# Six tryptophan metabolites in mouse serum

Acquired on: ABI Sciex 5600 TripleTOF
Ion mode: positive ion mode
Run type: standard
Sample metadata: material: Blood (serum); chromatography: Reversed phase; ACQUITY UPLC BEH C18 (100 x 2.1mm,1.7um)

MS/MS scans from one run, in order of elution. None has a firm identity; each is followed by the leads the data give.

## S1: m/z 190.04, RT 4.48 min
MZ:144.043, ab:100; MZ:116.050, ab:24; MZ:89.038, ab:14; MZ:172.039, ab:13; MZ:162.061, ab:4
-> Likely inorganic or metal-containing ion. A better scan would help confirm this.

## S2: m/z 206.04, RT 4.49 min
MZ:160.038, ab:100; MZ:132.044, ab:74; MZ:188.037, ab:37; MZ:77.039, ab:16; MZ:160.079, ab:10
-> Likely inorganic or metal-containing ion. A better scan would help confirm this.

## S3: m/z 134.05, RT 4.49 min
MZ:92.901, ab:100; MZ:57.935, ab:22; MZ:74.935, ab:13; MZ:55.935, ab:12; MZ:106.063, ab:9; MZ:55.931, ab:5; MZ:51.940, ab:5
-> Likely inorganic or metal-containing ion.

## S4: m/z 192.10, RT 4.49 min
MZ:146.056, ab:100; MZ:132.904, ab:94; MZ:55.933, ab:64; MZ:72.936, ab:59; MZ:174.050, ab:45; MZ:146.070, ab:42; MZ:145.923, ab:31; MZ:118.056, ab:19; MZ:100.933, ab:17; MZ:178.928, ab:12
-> Likely inorganic or metal-containing ion. A better scan would help confirm this.

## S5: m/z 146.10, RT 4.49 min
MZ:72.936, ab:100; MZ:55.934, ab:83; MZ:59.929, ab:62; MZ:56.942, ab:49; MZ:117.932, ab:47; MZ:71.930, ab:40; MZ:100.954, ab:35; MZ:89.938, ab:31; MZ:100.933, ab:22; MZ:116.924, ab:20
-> Likely inorganic or metal-containing ion.

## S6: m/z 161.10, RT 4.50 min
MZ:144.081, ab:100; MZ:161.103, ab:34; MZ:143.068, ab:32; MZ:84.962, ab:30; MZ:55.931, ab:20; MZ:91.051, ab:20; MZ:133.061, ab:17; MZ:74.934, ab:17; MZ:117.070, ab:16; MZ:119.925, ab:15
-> Likely inorganic or metal-containing ion. A better scan would help confirm this.

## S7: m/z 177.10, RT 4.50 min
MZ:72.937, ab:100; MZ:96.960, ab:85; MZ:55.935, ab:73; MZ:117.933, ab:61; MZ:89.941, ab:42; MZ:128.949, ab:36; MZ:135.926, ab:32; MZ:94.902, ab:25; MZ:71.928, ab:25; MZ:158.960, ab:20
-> Likely inorganic or metal-containing ion. The spectrum may be mixed.

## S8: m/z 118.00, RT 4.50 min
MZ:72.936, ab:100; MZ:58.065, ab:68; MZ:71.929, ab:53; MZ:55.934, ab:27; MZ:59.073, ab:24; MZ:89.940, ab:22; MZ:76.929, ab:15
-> Likely inorganic or metal-containing ion.
